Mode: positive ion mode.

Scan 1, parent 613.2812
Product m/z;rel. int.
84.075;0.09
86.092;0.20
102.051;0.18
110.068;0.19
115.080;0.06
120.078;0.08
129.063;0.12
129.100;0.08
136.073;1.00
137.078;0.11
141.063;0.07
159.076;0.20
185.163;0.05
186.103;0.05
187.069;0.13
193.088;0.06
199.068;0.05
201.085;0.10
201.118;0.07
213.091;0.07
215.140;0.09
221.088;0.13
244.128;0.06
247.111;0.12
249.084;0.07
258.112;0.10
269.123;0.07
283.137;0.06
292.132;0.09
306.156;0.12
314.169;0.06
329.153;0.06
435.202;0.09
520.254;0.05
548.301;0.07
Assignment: Tentative composition C29H42N4NaO9+. Another ion of the same compound would help confirm this. Retention time: 231 s.
Peaks:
  213.091 C14H13O2+
  201.085 C6H14N2NaO4+
  185.163 C10H21N2O+
  159.076 C6H11N2O3+
  141.063 C4H10N2NaO2+
  129.063 C3H10N2NaO2+
  120.078 C6H11NNa+
  110.068 C3H9N3Na+

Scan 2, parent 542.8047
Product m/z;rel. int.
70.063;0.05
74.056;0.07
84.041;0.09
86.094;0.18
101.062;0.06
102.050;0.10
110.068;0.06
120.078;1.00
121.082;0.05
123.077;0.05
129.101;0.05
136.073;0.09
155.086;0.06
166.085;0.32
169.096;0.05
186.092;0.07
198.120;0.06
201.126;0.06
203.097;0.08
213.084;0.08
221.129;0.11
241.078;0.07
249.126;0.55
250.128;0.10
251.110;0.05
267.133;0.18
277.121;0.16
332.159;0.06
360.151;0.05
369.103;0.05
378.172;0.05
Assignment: Fragments with one fitting formula: 155.086 C12H11+, 70.063 C4H8N+. No confident formula. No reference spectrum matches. Retention time: 231 s.

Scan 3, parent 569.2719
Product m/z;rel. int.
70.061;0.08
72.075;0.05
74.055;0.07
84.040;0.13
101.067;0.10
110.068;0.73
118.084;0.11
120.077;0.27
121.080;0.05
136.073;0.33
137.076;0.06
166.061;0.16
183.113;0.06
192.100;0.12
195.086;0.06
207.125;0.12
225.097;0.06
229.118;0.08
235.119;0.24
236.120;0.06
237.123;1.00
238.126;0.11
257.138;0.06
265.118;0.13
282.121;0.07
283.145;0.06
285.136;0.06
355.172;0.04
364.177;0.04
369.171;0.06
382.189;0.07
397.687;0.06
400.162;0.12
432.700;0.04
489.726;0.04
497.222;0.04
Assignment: Tentative composition C28H42KN4O6+. Another ion of the same compound would help confirm this. Retention time: 258 s.
Peaks:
  400.162 C19H27KN3O4+
  355.172 C14H28KN4O4+
  225.097 C9H13N4O3+
  166.061 C7H8N3O2+
  120.077 C3H10N3O2+

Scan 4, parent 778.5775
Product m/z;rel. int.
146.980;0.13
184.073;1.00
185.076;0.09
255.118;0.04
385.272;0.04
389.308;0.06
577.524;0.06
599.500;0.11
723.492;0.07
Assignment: Ion C45H81NO7P+, likely [M+H]+ of C45H80NO7P; structure open. Class: Glycerophospholipids. This scan alone may not settle the call. Retention time: 626 s.
Peaks:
  599.500 C39H67O4+
  255.118 C20H15+
  184.073 C5H15NO4P+

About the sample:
Sample origin: Homo sapiens
Mass spectrometer: maXis
This injection: extract: ethyl acetate and methanol; method: Bruker maXis Impact II, C18 reversed-phase LC-MS/MS; clinical group: cystic fibrosis; material: sputum
Project: Longitudinal CF Sputum Samples
Tags: Cystic Fibrosis
